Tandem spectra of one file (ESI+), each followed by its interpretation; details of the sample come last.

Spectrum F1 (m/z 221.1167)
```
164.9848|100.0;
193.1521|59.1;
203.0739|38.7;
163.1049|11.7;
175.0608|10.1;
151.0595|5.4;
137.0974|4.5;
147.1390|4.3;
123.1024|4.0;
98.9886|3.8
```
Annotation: The ion is C13H17O3+. A better scan would help confirm this. Some main peaks are unassigned, so the spectrum may be mixed. Elutes at 10.6 min.

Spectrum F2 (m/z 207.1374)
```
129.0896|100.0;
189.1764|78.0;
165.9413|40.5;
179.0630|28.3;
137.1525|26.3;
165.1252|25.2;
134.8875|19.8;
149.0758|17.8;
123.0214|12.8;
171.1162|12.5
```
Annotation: Ion formula probably C13H19O2+. Some main peaks are unassigned, so the spectrum may be mixed. Elutes at 11.7 min.

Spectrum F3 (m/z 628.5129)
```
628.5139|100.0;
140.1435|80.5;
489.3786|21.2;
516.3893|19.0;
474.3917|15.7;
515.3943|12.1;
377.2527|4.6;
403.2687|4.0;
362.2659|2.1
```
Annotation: Ranked ion formulas (unconfirmed): C36H70NO7+ 0.82. Under C36H70NO7+: fragments: 516.3893 C28H54NO7+, 515.3943 C29H55O7+, 489.3786 C27H53O7+, 403.2687 C21H39O7+, 377.2527 C19H37O7+, 140.1435 C9H18N+. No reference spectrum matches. Elutes at 11.6 min.

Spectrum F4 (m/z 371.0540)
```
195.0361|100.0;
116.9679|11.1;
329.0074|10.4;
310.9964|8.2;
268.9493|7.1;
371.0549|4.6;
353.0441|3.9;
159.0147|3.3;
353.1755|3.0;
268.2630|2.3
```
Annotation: Likely metal adduct ion. A better scan would help confirm this. Confidence 0.72. Elutes at 11.7 min.

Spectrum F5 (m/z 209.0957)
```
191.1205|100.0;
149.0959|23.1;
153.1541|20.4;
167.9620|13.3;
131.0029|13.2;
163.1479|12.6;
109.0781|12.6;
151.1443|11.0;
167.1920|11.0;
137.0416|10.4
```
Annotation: The ion is C15H13O+. A better scan would help confirm this. Some main peaks are unassigned, so the spectrum may be mixed. Elutes at 10.8 min.

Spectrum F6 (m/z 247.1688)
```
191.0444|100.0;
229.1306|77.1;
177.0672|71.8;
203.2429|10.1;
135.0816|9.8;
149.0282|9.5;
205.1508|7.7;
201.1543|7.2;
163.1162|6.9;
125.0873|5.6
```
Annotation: The ion is C16H23O2+. A better scan would help confirm this. Some main peaks are unassigned, so the spectrum may be mixed. Elutes at 12.1 min.

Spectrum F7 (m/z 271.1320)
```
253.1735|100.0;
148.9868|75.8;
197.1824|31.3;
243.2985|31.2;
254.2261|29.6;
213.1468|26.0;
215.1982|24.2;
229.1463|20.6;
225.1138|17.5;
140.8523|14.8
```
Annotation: The ion is C17H19O3+. A better scan would help confirm this. Some main peaks are unassigned, so the spectrum may be mixed. Elutes at 11.3 min.

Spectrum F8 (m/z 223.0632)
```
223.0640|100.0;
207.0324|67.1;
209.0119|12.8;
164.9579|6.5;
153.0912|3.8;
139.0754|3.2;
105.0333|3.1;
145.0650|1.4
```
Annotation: Likely siloxane background ion. Confidence 0.95. Elutes at 12.1 min.

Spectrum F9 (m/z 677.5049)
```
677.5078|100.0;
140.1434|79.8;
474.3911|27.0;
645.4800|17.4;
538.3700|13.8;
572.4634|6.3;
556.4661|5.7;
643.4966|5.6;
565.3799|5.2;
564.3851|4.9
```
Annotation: Neutral losses: CH4O to 645.4800. Small ions: 140.1434 C9H18N+. No formula scored well. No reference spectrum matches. Elutes at 11.0 min.

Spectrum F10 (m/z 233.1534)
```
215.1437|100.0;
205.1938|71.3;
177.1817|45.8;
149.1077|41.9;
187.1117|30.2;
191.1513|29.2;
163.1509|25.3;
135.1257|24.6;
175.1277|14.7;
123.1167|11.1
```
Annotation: Ion formula probably C15H21O2+. Some main peaks are unassigned, so the spectrum may be mixed. Elutes at 10.7 min.

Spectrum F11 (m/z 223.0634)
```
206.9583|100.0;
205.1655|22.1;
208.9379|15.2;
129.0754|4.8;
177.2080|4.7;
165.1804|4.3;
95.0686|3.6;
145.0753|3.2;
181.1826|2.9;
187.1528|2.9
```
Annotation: Likely siloxane background ion. A better scan would help confirm this. Confidence 0.93. Elutes at 11.1 min.

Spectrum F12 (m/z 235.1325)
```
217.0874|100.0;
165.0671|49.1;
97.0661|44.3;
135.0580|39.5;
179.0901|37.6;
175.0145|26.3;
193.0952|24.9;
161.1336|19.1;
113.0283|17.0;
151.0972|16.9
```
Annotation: The ion is C14H19O3+. A better scan would help confirm this. Some main peaks are unassigned, so the spectrum may be mixed. Elutes at 11.5 min.

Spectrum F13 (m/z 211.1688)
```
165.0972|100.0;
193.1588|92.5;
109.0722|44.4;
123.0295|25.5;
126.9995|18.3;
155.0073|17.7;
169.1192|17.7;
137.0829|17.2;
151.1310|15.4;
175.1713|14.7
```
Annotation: Ion formula probably C13H23O2+. Some main peaks are unassigned, so the spectrum may be mixed. Elutes at 11.6 min.

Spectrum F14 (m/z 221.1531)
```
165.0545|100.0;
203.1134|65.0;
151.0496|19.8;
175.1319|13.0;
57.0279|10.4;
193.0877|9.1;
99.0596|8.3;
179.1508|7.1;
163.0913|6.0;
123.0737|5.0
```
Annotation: The ion is C14H21O2+. A better scan would help confirm this. Some main peaks are unassigned, so the spectrum may be mixed. Elutes at 11.7 min.

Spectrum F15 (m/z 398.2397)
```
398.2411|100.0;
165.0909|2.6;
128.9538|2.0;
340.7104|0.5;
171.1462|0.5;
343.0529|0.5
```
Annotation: Ion formula probably C21H33N3NaO3+. This ion alone may not settle the call. Elutes at 10.7 min.

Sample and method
Organism or sample type: Homo sapiens
MS platform: LTQ Orbitrap Velos
Preparation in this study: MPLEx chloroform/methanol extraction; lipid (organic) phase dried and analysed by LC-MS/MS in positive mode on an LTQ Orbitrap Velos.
Time: 0 hours
Material: Calu-3 2B4 cells
Method: lipidomics, positive mode
Treatment: icMERS-CoV infection
Data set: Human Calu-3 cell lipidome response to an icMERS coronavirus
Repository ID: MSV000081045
